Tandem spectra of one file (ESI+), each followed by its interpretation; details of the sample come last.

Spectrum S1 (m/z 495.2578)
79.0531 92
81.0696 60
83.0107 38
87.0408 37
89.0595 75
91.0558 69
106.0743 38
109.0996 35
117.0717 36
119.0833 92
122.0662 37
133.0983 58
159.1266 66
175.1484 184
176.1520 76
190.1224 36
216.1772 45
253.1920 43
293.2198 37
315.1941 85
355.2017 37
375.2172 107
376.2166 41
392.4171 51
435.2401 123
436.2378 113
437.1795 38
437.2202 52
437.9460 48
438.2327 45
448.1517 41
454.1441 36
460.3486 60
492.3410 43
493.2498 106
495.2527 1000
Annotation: Ion formula probably C24H40NaO9+. A better scan would help confirm this. It comes off at 324 s.

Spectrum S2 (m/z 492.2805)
81.0686 39
85.0643 40 C5H9O+
89.0598 64 C4H9O2+
91.0584 46
95.0836 53
105.0711 58
119.0846 116 C9H11+
121.1029 40
133.0990 88
145.0950 47
163.1478 79 C12H19+
175.1477 1000 C13H19+
176.1506 72
215.1767 102
221.1601 45
231.0468 38
235.1688 40 C15H23O2+
295.1881 99 C17H27O4+
300.9987 45
323.2647 53
353.2319 89 C20H33O5+
355.2085 67 C19H31O6+
375.2148 63 C22H31O5+
383.0945 71
393.1933 37
401.1732 42
413.2467 70
415.1625 39
415.2352 416
416.2403 75
419.1667 44
426.1402 70
435.2211 84 C20H35O10+ (loss of C3H7N)
444.1467 79
471.1308 49
490.3201 60
Annotation: Likely formula C23H38O10 ([M+NH4]+, ion C23H42NO10+). Class: Carboxylic acids and derivatives. It comes off at 328 s.
Candidates for C23H38O10 [M+NH4]+, with the chance of each: (4,6,7,9-tetraacetyloxy-5-propyldecan-2-yl) acetate, CCCC(C(CC(C)OC(C)=O)OC(C)=O)C(OC(C)=O)C(CC(C)OC(C)=O)OC(C)=O: 9%; CCCC(CC(CC(CC(CC(C)OC(C)=O)OC(C)=O)OC(C)=O)OC(C)=O)OC(C)=O (in silico): 5%; something else: 86%

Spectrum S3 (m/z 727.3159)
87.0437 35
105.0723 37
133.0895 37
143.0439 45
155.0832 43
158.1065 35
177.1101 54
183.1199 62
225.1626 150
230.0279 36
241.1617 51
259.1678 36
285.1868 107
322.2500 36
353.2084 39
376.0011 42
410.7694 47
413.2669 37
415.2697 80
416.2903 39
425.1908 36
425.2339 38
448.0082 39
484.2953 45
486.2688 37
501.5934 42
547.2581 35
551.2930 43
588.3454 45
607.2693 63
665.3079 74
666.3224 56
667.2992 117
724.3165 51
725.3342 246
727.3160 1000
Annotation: By mass alone: 143.0439 C5H7N2O3+, 87.0437 C4H7O2+. It comes off at 328 s.

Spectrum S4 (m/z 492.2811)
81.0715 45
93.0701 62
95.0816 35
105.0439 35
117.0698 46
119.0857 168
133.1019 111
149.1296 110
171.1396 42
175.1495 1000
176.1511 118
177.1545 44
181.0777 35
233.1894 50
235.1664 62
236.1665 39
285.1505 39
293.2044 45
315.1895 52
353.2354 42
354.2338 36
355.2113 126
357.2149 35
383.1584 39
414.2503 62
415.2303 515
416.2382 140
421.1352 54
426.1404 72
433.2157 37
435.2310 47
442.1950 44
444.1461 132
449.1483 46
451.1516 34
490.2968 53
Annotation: Ion formula C23H42NO10+; adduct and structure open. A better scan would help confirm this. It comes off at 329 s.

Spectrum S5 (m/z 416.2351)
79.0574 31
81.0706 28
91.0558 22
105.0723 23
107.0872 41
107.1243 23
111.1045 25
119.0846 140 C9H11+
120.0862 23
133.1016 108 C10H13+
175.1488 1000 C13H19+
176.1509 181
193.1576 27
221.2456 30
401.6756 32
416.2336 149 C23H34N3O2S+ precursor
Annotation: [M+H]+ of C23H33N3O2S; best candidate, uncertain: Cc1cc(C(C)(C)C)cc(C)c1CN1CCN(c2ccc(S(N)(=O)=O)cc2)CC1. It comes off at 329 s.
Candidates for C23H33N3O2S [M+H]+, with the chance of each: Cc1cc(C(C)(C)C)cc(C)c1CN1CCN(c2ccc(S(N)(=O)=O)cc2)CC1: 51%; something else: 49%

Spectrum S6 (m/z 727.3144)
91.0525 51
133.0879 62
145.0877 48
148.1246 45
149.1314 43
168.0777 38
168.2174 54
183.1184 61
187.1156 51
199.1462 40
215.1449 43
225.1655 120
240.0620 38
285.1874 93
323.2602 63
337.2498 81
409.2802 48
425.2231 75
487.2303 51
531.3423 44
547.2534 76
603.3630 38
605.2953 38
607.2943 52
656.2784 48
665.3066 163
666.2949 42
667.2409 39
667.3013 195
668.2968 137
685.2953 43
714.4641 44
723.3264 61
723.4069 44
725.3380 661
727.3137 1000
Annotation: Ion formula probably C33H52NaO16+. Another ion of the same compound would help confirm this. It comes off at 329 s.

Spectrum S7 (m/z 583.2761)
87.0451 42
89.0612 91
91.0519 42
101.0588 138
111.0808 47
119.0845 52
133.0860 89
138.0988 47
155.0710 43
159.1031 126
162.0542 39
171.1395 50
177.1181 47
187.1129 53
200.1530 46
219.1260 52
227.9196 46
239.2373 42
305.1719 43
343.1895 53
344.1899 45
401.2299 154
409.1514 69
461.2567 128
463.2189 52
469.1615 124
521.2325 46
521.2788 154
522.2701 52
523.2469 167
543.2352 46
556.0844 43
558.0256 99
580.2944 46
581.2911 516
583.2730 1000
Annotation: Ion formula probably C27H44NaO12+. A better scan would help confirm this. It comes off at 330 s.

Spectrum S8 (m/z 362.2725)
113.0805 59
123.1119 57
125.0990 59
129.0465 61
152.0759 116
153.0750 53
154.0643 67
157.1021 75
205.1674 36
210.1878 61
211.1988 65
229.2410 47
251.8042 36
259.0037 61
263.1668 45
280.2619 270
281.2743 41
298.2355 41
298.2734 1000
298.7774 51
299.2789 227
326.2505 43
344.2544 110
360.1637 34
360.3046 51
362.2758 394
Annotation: Ranked ion formulas (unconfirmed): C19H40NO3S+ 0.23. It comes off at 330 s.

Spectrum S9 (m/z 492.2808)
91.0541 75 C7H7+
105.0672 66
107.0851 61 C8H11+
119.0869 155
121.1046 64
133.1029 206
135.1208 56
137.0993 103
161.0284 59
175.1486 1000 C13H19+
176.1505 375
193.1585 92 C13H21O+
235.1647 64
257.1546 81 C17H21O2+
277.0114 59
293.2198 142
297.1784 77
315.1930 67 C20H27O3+
355.2118 166 C19H31O6+
375.2237 134
385.1425 88
387.1908 55
401.1676 133
413.2482 159
414.2593 55
415.2343 661 C21H35O8+ (loss of C2H7NO2)
416.2368 77
419.1714 102
421.1705 55
426.1449 64
433.4787 66
435.2426 64
441.8046 69
449.1520 56
460.2094 72
490.2790 78
Annotation: Likely formula C23H38O10 ([M+NH4]+, ion C23H42NO10+). A better scan would help confirm this. It comes off at 330 s.

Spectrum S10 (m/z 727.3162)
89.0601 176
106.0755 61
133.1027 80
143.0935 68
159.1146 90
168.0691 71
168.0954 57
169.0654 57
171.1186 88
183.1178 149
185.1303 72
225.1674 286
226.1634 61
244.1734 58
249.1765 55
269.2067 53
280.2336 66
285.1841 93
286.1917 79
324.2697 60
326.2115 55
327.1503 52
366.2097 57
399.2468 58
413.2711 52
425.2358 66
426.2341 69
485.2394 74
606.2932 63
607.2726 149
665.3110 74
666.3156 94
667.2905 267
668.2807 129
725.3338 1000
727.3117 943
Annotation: Ion formula probably C33H52NaO16+. Another ion of the same compound would help confirm this. It comes off at 331 s.

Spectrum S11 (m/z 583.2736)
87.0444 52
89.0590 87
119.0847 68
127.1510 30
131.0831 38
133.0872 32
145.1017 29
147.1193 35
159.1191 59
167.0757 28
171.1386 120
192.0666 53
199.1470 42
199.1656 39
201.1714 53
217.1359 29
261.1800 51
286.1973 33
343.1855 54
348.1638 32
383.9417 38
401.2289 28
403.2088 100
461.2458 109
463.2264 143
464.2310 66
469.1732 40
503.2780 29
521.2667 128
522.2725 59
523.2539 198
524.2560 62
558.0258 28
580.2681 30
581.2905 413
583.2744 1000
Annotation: Ion formula probably C27H44NaO12+. A better scan would help confirm this. It comes off at 331 s.

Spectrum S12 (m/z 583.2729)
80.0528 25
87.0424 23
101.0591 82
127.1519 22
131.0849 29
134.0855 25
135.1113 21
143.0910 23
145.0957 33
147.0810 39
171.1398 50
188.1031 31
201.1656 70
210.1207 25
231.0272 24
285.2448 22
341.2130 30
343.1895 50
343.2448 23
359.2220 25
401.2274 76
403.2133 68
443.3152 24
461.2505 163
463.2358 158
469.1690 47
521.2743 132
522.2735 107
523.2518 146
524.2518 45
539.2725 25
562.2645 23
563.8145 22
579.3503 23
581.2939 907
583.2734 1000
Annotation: Ion formula probably C27H44NaO12+. A better scan would help confirm this. It comes off at 332 s.

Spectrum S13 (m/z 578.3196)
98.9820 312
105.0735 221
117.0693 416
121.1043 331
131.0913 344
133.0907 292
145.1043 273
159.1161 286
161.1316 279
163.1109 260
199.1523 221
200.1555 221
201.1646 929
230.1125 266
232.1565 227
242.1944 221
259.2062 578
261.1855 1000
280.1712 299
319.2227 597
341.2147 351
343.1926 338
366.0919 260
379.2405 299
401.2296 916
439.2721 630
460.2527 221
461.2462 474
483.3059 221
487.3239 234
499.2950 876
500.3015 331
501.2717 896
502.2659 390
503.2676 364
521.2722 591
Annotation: Ion formula probably C27H48NO12+. A better scan would help confirm this. It comes off at 332 s.

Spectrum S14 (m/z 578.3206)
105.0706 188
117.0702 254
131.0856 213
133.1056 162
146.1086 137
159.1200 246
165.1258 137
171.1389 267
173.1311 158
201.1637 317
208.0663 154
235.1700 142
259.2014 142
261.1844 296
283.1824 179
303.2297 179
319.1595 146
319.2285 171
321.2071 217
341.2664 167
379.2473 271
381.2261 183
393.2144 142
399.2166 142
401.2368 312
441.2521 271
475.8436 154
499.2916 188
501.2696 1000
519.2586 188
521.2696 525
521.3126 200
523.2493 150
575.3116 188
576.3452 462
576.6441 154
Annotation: Ion formula probably C27H48NO12+. A better scan would help confirm this. It comes off at 333 s.

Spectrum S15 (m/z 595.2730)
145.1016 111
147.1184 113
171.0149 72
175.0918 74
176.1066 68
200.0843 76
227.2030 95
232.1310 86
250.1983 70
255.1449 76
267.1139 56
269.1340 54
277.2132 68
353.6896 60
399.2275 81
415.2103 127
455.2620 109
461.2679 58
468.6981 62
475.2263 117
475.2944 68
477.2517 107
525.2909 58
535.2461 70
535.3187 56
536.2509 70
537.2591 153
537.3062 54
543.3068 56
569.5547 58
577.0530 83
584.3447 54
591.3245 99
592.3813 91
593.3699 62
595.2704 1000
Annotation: Ion formula probably C28H44NaO12+. A better scan would help confirm this. It comes off at 333 s.

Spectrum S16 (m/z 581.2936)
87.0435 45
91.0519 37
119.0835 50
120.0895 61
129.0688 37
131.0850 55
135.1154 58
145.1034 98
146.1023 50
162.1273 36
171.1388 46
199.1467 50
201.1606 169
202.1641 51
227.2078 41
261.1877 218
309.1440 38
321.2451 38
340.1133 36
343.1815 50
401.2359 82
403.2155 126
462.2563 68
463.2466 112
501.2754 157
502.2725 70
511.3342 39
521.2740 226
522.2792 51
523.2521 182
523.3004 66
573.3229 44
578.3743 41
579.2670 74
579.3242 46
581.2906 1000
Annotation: Ion formula probably C30H45O11+. A better scan would help confirm this. It comes off at 334 s.

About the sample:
Organism or sample type: Homo sapiens
Acquired on: maXis
Study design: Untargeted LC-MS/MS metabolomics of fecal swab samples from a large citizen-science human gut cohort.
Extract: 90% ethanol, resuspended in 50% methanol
Material: feces
Clinical group: healthy
Title: AmericanGut3K dataset
